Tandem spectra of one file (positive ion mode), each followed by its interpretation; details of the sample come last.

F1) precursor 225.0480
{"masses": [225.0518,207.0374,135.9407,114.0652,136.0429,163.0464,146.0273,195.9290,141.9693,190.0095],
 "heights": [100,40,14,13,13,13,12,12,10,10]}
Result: Precursor loses H2O to 207.0374, H2O + NH3 to 190.0095. It comes off at 35 s.

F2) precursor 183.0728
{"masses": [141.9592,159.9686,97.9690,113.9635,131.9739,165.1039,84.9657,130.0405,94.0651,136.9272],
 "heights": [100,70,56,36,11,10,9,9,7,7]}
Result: Reads as inorganic or metal-containing ion. Estimated probability 0.80. It comes off at 92 s.

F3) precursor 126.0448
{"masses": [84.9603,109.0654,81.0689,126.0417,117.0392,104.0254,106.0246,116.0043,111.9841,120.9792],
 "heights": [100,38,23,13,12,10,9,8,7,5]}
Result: Unknown. It comes off at 119 s.

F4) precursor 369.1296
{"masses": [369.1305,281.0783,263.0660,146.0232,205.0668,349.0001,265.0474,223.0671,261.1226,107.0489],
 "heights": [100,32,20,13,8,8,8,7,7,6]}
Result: Best ion formula, uncertain: C19H22NaO6+. It comes off at 122 s.

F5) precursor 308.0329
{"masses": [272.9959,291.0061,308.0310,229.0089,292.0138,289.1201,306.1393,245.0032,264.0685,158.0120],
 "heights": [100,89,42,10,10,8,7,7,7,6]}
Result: Best ion formula, uncertain: C12H10N3O5S+. Estimated probability 0.61. It comes off at 123 s.
Annotated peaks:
- 291.0061 C12H7N2O5S+ (loss of NH3)
- 308.0310 C12H10N3O5S+ precursor

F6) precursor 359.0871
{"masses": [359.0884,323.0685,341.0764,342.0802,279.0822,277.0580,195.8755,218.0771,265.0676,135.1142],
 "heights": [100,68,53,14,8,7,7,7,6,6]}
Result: Formula candidates: C12H20N2NaO7S+ (74% of fragment height). Precursor loses H2O to 341.0764. It comes off at 125 s.

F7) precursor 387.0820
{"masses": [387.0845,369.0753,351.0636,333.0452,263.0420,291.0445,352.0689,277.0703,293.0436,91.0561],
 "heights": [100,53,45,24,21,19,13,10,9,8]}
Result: Unknown. It comes off at 135 s.

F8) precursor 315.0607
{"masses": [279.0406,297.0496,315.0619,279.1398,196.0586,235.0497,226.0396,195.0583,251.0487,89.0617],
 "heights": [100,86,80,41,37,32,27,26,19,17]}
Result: Best ion formula, uncertain: C15H11N2O6+. It comes off at 143 s.

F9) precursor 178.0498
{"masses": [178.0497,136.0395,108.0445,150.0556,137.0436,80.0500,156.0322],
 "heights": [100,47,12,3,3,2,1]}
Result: Best ion formula, uncertain: C9H8NO3+. Estimated probability 0.51. It comes off at 143 s.
Annotated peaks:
- 80.0500 C5H6N+ (loss of C4H2O3)
- 108.0445 C6H6NO+ (loss of C3H2O2)
- 136.0395 C7H6NO2+ (loss of C2H2O)
- 150.0556 C8H8NO2+ (loss of CO)
- 178.0497 C9H8NO3+ precursor

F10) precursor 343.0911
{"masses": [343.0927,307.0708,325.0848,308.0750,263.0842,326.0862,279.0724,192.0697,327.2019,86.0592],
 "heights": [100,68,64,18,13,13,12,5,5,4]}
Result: Precursor loses 2 H2O to 307.0708. Low-mass fragments fit 86.0592 C4H8NO+. It comes off at 150 s.

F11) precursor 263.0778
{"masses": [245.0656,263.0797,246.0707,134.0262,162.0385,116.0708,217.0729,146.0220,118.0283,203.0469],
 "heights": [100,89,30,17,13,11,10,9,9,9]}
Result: Low-mass fragments fit 116.0708 C5H10NO2+. It comes off at 151 s.

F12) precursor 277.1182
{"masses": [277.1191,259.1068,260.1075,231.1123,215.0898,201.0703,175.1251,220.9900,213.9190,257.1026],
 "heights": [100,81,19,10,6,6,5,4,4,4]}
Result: Likely formula C14H16N2O4 ([M+H]+, ion C14H17N2O4+). Estimated probability 0.85. It comes off at 157 s.
Annotated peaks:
- 231.1123 C13H15N2O2+ (loss of CH2O2)
- 259.1068 C14H15N2O3+ (loss of H2O)
- 277.1191 C14H17N2O4+ precursor

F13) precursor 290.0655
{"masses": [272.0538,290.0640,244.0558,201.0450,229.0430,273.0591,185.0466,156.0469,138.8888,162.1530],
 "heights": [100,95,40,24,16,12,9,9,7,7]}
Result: Best ion formula, uncertain: C14H12NO6+. Estimated probability 0.69. It comes off at 171 s.
Chance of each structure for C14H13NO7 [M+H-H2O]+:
- Narciclasine, O=C1NC2C(=CC(O)C(O)C2O)c2cc3c(c(O)c21)OCO3 (0.10)
- other (0.90)
Annotated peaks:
- 272.0538 C14H10NO5+ (loss of H2O)
- 290.0640 C14H12NO6+ precursor

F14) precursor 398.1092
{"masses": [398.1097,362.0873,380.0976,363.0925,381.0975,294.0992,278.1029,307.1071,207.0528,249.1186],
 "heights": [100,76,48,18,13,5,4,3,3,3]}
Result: Precursor loses H2O to 380.0976, 2 H2O to 362.0873. It comes off at 173 s.

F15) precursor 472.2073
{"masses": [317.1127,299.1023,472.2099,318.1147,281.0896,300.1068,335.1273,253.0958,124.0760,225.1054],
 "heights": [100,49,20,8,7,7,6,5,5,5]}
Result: Best ion formula, uncertain: C24H30N3O7+. Estimated probability 0.51. It comes off at 182 s.
Annotated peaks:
- 124.0760 C7H10NO+
- 253.0958 C15H13N2O2+
- 299.1023 C16H15N2O4+
- 317.1127 C16H17N2O5+
- 335.1273 C21H19O4+
- 472.2099 C24H30N3O7+ precursor

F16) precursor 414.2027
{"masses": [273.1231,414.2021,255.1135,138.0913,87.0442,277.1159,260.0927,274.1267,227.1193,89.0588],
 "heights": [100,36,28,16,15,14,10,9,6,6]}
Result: Low-mass fragments fit 138.0913 C8H12NO+, 89.0588 C4H9O2+, 87.0442 C4H7O2+. It comes off at 185 s.

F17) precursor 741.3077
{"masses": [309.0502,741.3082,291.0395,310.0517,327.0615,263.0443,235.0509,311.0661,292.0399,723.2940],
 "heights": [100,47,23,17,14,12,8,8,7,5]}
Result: Formula candidates: C34H49N2O16+ (95% of fragment height). It comes off at 194 s.

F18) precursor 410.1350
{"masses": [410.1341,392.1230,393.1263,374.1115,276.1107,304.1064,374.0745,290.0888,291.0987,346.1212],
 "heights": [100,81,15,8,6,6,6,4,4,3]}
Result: Formula candidates: C21H20N3O6+ (72% of fragment height). If right, neutral C21H19N3O6, [M+H]+. Assuming C21H20N3O6+: fragment formulas: 392.1230 C21H18N3O5+, 374.1115 C21H16N3O4+, 304.1064 C18H14N3O2+, 291.0987 C14H15N2O5+. Precursor loses H2O to 392.1230. It comes off at 196 s.

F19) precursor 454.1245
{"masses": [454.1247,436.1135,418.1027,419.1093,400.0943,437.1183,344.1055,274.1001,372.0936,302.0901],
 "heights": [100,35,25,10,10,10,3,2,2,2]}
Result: Formula candidates: C22H20N3O8+ (83% of fragment height); C25H19F3NO4+ (86% of fragment height). If right, neutral C22H19N3O8, [M+H]+. Assuming C22H20N3O8+: fragment formulas: 436.1135 C22H18N3O7+, 418.1027 C22H16N3O6+, 400.0943 C22H14N3O5+, 302.0901 C18H12N3O2+. Precursor loses H2O to 436.1135, 2 H2O to 418.1027. It comes off at 201 s.

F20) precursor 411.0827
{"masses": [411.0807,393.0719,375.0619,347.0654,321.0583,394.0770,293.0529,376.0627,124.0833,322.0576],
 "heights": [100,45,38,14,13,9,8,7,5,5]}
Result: Best ion formula, uncertain: C20H15N2O8+. Estimated probability 0.61. It comes off at 239 s.
Annotated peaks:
- 293.0529 C13H11NO7+•
- 322.0576 C17H10N2O5+•
- 347.0654 C19H11N2O5+ (loss of CH2O2 + H2O)
- 375.0619 C20H11N2O6+ (loss of 2 H2O)
- 393.0719 C20H13N2O7+ (loss of H2O)
- 411.0807 C20H15N2O8+ precursor

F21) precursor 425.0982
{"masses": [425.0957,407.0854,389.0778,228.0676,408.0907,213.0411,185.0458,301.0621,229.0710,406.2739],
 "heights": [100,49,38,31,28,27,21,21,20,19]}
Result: Formula candidates: C13H23N4O8P2+ (69% of fragment height). Precursor loses H2O to 407.0854, 2 H2O to 389.0778. It comes off at 246 s.

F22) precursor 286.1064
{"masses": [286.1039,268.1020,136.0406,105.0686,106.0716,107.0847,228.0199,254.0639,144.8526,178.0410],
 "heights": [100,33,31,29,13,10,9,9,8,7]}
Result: Low-mass fragments fit 107.0847 C8H11+. It comes off at 249 s.

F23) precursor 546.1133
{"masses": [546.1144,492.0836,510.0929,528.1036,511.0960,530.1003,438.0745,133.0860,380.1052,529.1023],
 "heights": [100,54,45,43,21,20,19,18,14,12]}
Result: Best ion formula, uncertain: C27H20N3O10+. It comes off at 273 s.

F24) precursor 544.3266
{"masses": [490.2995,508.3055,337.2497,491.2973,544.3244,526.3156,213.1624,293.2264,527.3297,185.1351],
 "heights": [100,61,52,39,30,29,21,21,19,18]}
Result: Likely formula C31H45NO7 ([M+H]+, ion C31H46NO7+). It comes off at 299 s.

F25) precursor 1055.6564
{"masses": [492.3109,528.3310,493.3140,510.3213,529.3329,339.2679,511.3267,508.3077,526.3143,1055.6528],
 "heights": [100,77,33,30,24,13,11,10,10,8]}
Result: Best ion formula, uncertain: C62H91N2O12+. Estimated probability 0.72. It comes off at 337 s.
Annotated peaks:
- 339.2679 C24H35O+
- 492.3109 C31H42NO4+
- 510.3213 C31H44NO5+

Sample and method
Organism or sample type: Homo sapiens
Acquired on: maXis impact HD
Method: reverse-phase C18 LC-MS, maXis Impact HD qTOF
Extract: 90% ethanol-water
Material: stool (fecal swab)
Title: American Gut Phase 1 - Metabolomics
